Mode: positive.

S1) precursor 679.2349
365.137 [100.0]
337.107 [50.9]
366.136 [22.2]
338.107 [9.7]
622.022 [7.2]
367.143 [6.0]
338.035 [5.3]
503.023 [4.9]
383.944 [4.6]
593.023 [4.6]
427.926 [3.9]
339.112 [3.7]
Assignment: Tentative formulas, best first: C36H39O13+ (score 0.22, explains 74%); C43H35O8+ (score 0.18, explains 74%). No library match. Eluted at 0.1 min.

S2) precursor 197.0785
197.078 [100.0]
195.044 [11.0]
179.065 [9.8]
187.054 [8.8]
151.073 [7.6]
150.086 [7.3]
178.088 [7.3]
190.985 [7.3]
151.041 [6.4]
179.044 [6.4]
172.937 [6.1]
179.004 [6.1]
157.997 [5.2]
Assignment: Tentative composition C10H13O4+. This spectrum alone may not be enough to confirm it. Eluted at 0.7 min.

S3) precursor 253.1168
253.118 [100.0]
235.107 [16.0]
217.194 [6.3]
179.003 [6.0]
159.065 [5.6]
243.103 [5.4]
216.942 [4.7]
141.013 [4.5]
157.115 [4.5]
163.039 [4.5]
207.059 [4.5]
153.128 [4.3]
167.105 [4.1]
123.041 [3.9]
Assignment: Tentative composition C12H17N2O4+. This scan alone may not settle the call. Eluted at 0.7 min.

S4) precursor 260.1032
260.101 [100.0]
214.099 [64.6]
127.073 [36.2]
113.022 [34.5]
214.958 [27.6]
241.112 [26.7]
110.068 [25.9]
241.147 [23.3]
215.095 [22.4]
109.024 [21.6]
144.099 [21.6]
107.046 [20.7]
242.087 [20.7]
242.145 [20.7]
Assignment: Tentative composition C13H14N3O3+. Eluted at 0.9 min.

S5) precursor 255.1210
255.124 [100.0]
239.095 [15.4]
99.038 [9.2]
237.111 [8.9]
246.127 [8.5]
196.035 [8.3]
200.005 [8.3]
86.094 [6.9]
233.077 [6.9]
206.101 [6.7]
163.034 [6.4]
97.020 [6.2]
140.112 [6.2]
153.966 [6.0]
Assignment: Mass differences fit H2O to 237.111. Low-mass fragments fit 86.094 C5H12N+. Possible markers: 86.094 (leucine or isoleucine immonium). No confident formula. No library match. Eluted at 2.2 min.

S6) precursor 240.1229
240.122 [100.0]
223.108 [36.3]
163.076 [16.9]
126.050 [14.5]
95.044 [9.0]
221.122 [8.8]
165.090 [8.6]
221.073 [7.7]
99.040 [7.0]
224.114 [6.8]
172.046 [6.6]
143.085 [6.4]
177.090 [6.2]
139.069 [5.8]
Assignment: Mass differences fit C2H5NO2 to 165.090. No confident formula. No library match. Eluted at 2.4 min.

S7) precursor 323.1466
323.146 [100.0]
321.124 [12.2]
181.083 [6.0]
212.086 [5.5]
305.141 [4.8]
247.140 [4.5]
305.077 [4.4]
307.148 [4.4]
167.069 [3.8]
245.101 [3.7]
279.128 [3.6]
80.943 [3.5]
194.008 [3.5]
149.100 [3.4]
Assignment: Tentative composition C15H24NaO6+. This spectrum alone may not be enough to confirm it. Eluted at 2.5 min.

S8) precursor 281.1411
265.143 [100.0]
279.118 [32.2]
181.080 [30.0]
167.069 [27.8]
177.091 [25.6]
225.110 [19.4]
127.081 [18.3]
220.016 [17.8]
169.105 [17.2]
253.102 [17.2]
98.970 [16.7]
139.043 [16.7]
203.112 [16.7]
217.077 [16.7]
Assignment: Tentative composition C15H21O5+. This scan alone may not settle the call. Eluted at 2.5 min.

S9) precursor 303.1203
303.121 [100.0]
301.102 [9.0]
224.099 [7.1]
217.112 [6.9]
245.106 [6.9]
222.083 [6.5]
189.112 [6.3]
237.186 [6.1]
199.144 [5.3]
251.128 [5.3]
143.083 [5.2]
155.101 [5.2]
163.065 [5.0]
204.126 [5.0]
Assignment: Tentative composition C15H20NaO5+. Eluted at 3.2 min.

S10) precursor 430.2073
227.127 [100.0] C12H19O4+
415.233 [99.4]
245.138 [68.7] C12H21O5+
397.222 [31.8]
189.111 [20.0] C9H17O4+
171.098 [17.0]
125.093 [12.4]
416.234 [9.0]
203.092 [5.3] C9H15O5+
149.056 [5.1]
228.130 [4.5]
235.135 [4.2]
246.141 [3.6]
97.094 [2.8]
Assignment: Tentative composition C20H32NO9+. Another ion of the same compound would help confirm this. Eluted at 3.5 min.

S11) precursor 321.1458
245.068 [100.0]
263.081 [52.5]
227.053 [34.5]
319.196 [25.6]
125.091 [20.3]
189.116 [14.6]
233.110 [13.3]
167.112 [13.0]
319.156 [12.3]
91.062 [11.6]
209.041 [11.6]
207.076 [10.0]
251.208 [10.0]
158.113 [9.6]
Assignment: Tentative composition C19H22NaO3+. Another ion of the same compound would help confirm this. Much of the strong signal is not assigned to this ion. Eluted at 4.0 min.

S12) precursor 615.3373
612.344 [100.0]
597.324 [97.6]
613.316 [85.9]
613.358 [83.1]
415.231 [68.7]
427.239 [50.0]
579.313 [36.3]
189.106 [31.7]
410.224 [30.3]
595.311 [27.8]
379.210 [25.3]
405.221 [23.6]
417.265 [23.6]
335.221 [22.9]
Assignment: Mass differences fit H2O to 597.324, 2 H2O to 579.313. No confident formula. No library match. Eluted at 4.0 min.

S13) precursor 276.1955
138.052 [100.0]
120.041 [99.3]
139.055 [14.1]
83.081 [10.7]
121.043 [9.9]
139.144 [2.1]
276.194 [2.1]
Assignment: Ion formula C17H26NO2+; adduct and structure open. Much of the strong signal is not assigned to this ion. Eluted at 5.2 min.

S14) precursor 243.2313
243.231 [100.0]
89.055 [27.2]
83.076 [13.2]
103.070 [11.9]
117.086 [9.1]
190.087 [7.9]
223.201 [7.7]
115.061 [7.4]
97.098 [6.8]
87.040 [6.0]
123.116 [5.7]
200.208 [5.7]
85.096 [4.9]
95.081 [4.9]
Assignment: Tentative composition C15H31O2+. This scan alone may not settle the call. Eluted at 5.3 min.

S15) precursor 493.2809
413.324 [100.0] C22H46NaO5+
414.327 [25.6]
491.334 [9.4]
449.304 [6.8]
491.242 [4.5]
441.228 [3.8]
450.305 [3.6]
467.317 [3.5]
474.362 [2.8]
189.163 [2.6]
490.860 [2.6]
101.057 [2.4]
173.117 [2.4]
177.117 [2.3]
Assignment: C22H46NaO8S+; most likely C22H46O8S as [M+Na]+. No structure assigned. Likely class: Organic sulfuric acids and derivatives. Eluted at 5.3 min.
Chance of each structure for C22H46O8S [M+Na]+: 0.51 CCCCCCCCCCCCCCOCCOCCOCCOCCOS(=O)(=O)O; 0.49 something else

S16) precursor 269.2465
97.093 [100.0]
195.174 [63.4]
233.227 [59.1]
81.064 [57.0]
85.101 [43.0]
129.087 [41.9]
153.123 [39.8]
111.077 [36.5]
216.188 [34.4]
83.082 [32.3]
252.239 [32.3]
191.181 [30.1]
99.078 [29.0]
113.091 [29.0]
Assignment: Ion formula C17H33O2+; adduct and structure open. This scan alone may not settle the call. Much of the strong signal is not assigned to this ion. Eluted at 5.3 min.

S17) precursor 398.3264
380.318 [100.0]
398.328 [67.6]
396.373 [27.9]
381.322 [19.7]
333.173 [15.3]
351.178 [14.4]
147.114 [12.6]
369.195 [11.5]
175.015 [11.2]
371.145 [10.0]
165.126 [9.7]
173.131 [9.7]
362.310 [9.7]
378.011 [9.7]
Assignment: Tentative composition C23H44NO4+. Eluted at 5.5 min.

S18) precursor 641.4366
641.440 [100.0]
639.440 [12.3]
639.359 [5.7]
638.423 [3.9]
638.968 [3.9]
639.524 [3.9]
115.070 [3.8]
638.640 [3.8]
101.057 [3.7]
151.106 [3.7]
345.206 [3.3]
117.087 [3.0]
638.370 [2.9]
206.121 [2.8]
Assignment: Low-mass fragments fit 151.106 C5H15N2O3+. No confident formula. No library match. Eluted at 5.6 min.

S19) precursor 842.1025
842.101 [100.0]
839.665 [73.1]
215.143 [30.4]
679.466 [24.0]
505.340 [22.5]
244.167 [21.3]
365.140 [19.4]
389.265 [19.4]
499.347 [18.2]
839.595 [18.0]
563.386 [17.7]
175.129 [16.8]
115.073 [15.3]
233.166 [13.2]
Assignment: No confident formula. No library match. Eluted at 6.5 min.

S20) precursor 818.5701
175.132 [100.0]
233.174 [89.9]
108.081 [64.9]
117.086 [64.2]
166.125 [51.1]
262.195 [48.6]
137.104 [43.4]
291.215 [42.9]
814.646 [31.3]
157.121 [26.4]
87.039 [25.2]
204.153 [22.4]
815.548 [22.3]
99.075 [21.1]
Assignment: Low-mass fragments fit 108.081 C7H10N+. No confident formula. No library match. Eluted at 6.5 min.

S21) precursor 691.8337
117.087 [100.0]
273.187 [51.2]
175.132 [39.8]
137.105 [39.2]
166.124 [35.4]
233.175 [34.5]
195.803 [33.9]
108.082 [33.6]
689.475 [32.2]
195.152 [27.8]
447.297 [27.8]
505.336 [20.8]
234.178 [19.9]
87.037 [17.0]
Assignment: Low-mass fragments fit 166.124 C10H16NO+, 108.082 C7H10N+. No confident formula. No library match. Eluted at 6.6 min.

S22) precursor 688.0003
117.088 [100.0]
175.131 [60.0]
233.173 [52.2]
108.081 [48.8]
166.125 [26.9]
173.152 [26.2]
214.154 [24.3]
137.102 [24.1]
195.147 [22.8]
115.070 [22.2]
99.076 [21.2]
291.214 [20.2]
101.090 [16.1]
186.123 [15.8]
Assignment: Low-mass fragments fit 108.081 C7H10N+. No confident formula. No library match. Eluted at 6.8 min.

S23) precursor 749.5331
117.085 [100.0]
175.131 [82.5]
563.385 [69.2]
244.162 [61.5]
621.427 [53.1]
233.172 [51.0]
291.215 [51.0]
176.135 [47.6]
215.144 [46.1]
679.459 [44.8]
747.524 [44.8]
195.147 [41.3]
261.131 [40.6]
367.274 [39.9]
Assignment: Tentative composition C42H78KO8+. Another ion of the same compound would help confirm this. Much of the strong signal is not assigned to this ion. Eluted at 6.8 min.

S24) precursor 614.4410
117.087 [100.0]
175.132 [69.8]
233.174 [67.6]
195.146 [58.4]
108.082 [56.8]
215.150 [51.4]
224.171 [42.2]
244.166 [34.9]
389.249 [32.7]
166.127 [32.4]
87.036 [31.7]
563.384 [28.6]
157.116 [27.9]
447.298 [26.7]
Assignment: Low-mass fragments fit 108.082 C7H10N+. No confident formula. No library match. Eluted at 7.1 min.

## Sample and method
Organism or sample type: Homo sapiens
Instrument: maXis
Sample: clinical group: healthy; material: skin
Data set: DrugMetabolism
